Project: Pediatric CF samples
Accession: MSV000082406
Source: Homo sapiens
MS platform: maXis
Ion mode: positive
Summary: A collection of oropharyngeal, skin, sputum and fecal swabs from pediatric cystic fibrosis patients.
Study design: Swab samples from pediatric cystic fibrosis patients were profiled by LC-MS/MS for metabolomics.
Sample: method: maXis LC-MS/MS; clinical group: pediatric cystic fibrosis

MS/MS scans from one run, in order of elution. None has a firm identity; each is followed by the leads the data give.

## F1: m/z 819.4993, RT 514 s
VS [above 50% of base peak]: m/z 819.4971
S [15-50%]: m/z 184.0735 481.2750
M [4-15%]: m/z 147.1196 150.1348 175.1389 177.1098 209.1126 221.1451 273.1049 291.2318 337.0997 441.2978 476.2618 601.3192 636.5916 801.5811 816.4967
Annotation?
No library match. Formula: undetermined.

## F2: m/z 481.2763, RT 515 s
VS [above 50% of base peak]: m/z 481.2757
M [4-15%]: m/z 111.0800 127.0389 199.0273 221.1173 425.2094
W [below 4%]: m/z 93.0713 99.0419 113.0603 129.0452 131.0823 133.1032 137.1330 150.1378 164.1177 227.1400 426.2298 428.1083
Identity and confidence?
Best ion formula, uncertain: C24H42NaO8+. This ion alone may not settle the call.

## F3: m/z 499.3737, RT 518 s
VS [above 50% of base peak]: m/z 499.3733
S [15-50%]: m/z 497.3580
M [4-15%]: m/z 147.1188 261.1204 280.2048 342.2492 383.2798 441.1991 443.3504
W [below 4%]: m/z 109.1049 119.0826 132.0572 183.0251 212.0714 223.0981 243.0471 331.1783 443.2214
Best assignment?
Best ion formula, uncertain: C30H52NaO4+.

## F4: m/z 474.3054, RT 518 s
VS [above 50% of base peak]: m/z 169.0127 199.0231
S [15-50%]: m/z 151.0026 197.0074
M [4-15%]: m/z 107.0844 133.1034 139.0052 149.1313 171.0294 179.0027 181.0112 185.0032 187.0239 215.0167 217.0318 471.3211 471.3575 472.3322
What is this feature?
Best ion formula, uncertain: C24H44NO8+. A better scan would help confirm this. (p = 0.87).
Fragment ions: 107.0844 C8H11+; 149.1313 C11H17+; 169.0127 C7H5O5+; 187.0239 C7H7O6+; 197.0074 C8H5O6+; 199.0231 C8H7O6+

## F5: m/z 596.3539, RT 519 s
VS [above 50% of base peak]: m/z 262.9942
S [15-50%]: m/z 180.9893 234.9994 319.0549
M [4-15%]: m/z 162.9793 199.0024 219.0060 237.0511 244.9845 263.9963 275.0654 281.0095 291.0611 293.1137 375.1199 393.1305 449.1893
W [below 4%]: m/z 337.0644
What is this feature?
Best ion formula, uncertain: C28H55NO10P+. (p = 0.64).
Fragment ions: 162.9793 C4H4O5P+; 180.9893 C4H6O6P+; 234.9994 C7H8O7P+; 237.0511 C8H14O6P+; 244.9845 C8H6O7P+; 262.9942 C8H8O8P+; 291.0611 C11H16O7P+; 293.1137 C12H22O6P+

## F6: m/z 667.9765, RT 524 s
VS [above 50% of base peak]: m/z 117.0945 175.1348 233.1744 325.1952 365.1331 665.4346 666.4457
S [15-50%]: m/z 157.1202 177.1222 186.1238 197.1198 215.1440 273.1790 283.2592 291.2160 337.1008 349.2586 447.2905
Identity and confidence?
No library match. Formula: undetermined.

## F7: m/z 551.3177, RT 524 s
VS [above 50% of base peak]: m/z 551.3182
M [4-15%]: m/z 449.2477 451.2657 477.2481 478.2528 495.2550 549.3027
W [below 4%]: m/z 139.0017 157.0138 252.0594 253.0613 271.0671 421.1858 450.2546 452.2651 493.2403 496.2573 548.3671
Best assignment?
Ion C28H48NaO9+, likely [M+Na]+ of C28H48O9; structure open. This ion alone may not settle the call. (p = 0.82).
Fragment ions: 252.0594 C10H13NaO6+•; 449.2477 C23H38NaO7+; 493.2403 C24H38NaO9+; 495.2550 C24H40NaO9+; 551.3182 C28H48NaO9+ precursor

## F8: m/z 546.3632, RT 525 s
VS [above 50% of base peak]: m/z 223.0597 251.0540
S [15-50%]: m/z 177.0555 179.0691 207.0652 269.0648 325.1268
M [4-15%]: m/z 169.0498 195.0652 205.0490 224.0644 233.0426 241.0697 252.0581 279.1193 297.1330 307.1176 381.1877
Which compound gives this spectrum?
Ion C28H52NO9+, likely [M+NH4]+ of C28H48O9; structure open. (p = 0.87).
Fragment ions: 169.0498 C8H9O4+; 179.0691 C10H11O3+; 195.0652 C10H11O4+; 205.0490 C11H9O4+; 207.0652 C11H11O4+; 223.0597 C11H11O5+; 233.0426 C12H9O5+; 241.0697 C11H13O6+; 251.0540 C12H11O6+; 269.0648 C12H13O7+; 297.1330 C15H21O6+

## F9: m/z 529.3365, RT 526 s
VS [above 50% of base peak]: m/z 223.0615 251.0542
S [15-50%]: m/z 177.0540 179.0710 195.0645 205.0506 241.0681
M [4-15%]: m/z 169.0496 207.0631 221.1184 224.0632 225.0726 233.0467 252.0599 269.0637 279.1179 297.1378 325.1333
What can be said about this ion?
Best ion formula, uncertain: C28H49O9+. This ion alone may not settle the call.

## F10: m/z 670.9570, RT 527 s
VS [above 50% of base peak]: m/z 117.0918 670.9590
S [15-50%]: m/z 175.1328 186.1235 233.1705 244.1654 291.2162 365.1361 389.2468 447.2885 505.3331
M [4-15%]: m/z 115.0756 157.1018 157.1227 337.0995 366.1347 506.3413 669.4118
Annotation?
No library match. Formula: undetermined. Low-mass fragments fit 157.1227 C9H17O2+, 115.0756 C6H11O2+.

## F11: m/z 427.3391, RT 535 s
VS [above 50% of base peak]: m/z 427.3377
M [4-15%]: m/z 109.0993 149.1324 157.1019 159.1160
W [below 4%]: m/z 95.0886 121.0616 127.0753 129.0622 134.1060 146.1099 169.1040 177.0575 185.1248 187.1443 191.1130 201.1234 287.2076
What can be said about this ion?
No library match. Formula: undetermined. Low-mass fragments fit 159.1160 C12H15+, 149.1324 C11H17+, 127.0753 C7H11O2+.

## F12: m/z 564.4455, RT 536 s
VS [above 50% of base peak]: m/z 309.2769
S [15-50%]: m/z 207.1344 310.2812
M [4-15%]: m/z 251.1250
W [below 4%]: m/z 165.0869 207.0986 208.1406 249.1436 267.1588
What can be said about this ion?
Tentatively CCCCCCCCC=CCCCCCCCC(=O)OCCOCCOCCOCCOCCOCCO or a related isomer (C30H58O8, [M+NH4]+). (p = 0.65).
Fragment ions: 309.2769 C20H37O2+
Chance of each structure for C30H58O8 [M+NH4]+: 0.65 CCCCCCCCC=CCCCCCCCC(=O)OCCOCCOCCOCCOCCOCCO; 0.35 none of these

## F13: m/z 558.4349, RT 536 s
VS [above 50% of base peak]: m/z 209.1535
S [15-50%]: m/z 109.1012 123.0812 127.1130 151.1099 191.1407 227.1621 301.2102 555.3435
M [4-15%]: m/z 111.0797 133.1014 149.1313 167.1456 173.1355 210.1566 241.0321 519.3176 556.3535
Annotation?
Best ion formula, uncertain: C31H60NO7+. A better scan would help confirm this.

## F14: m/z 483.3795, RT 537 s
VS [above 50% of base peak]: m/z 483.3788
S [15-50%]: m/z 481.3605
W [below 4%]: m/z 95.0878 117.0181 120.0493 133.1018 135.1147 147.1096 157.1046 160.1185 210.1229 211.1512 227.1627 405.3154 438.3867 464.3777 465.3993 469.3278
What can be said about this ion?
Best ion formula, uncertain: C30H52NaO3+. A better scan would help confirm this.

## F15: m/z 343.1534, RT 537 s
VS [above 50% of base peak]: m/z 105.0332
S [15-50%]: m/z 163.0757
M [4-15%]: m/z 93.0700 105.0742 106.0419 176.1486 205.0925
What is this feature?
Tentatively Di(propylene glycol) dibenzoate, CC(COCC(C)OC(=O)c1ccccc1)OC(=O)c1ccccc1 (C20H22O5, [M+H]+). A better scan would help confirm this. (p = 0.56).
Fragment ions: 93.0700 C7H9+; 105.0332 C7H5O+; 106.0419 C7H6O+•; 163.0757 C10H11O2+
Chance of each structure for C20H22O5 [M+H]+: 0.56 Di(propylene glycol) dibenzoate, CC(COCC(C)OC(=O)c1ccccc1)OC(=O)c1ccccc1; 0.13 2-(2-benzoyloxypropoxy)propyl benzoate, CC(COC(=O)c1ccccc1)OCC(C)OC(=O)c1ccccc1; 0.10 3-(3-benzoyloxypropoxy)propyl benzoate, O=C(OCCCOCCCOC(=O)c1ccccc1)c1ccccc1; 0.05 2-(1-benzoyloxypropan-2-yloxy)propyl benzoate, CC(COC(=O)c1ccccc1)OC(C)COC(=O)c1ccccc1; 0.16 none of these

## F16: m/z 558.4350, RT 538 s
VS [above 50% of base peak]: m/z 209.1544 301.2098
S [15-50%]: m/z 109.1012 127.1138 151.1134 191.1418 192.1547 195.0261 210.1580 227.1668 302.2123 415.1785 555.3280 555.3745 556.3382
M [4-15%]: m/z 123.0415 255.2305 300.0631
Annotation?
Best ion formula, uncertain: C31H60NO7+. A better scan would help confirm this. Some main peaks are unassigned, so the spectrum may be mixed.

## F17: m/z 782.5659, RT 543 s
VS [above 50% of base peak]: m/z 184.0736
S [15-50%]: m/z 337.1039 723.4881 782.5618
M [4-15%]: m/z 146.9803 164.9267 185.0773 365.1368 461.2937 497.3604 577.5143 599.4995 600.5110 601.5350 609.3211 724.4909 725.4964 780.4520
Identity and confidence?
Likely the lipid PC 36:4 (C44H80NO8P, [M+H]+). (p = 0.74).
Fragment ions: 184.0736 C5H15NO4P+; 337.1039 C13H22O8P+; 497.3604 C25H54O7P+; 577.5143 C37H69O4+; 599.4995 C39H67O4+; 601.5350 C43H69O+; 782.5618 C44H81NO8P+ precursor

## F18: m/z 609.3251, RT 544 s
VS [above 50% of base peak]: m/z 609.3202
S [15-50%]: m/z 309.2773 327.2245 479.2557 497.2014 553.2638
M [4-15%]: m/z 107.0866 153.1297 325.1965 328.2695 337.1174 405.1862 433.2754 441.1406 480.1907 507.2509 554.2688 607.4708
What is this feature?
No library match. Formula: undetermined. Losses from the precursor: C4H8 to 553.2638.

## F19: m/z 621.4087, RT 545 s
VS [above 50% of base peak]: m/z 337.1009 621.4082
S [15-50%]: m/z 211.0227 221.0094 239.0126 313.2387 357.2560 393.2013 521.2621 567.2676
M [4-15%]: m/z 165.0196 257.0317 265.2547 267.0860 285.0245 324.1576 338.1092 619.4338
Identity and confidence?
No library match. Candidate ion formulas, none certain: C34H57N2O8+ (score 0.09, explains 76%).

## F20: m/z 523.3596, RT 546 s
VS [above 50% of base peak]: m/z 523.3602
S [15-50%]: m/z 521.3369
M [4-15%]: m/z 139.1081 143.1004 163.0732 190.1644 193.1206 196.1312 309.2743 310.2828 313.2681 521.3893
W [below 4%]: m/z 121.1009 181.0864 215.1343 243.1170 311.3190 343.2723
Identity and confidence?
Best ion formula, uncertain: C30H51O7+. A better scan would help confirm this.

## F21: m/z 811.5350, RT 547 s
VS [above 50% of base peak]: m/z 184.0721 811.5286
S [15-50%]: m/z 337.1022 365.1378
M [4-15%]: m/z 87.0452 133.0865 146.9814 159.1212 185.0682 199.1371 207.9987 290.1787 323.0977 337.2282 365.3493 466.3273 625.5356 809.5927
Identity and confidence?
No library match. Formula: undetermined.

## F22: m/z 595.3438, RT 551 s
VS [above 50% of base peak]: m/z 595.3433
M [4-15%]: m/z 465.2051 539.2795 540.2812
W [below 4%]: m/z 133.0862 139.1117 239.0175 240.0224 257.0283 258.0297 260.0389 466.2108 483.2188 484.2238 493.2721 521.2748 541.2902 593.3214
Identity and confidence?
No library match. Formula: undetermined. Losses from the precursor: C4H8 to 539.2795. Low-mass fragments fit 139.1117 C9H15O+, 133.0862 C6H13O3+.

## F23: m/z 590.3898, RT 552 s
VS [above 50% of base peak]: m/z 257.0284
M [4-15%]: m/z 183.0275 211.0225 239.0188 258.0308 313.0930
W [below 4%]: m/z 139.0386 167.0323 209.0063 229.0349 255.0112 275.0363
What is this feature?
Best ion formula, uncertain: C30H56NO10+. (p = 0.69).
Fragment ions: 183.0275 C8H7O5+; 211.0225 C9H7O6+; 239.0188 C10H7O7+; 257.0284 C10H9O8+

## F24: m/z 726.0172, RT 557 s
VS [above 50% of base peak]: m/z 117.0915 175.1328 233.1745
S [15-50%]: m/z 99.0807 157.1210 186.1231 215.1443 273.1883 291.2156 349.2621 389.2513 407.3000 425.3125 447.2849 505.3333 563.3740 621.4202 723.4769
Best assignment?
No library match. Formula: undetermined. Low-mass fragments fit 117.0915 C6H13O2+, 99.0807 C6H11O+.

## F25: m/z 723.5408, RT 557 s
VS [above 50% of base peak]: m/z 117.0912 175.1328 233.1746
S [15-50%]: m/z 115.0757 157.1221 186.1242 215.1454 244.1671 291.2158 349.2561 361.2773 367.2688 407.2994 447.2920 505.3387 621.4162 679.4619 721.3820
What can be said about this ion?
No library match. Formula: undetermined. Low-mass fragments fit 157.1221 C9H17O2+, 117.0912 C6H13O2+, 115.0757 C6H11O2+.
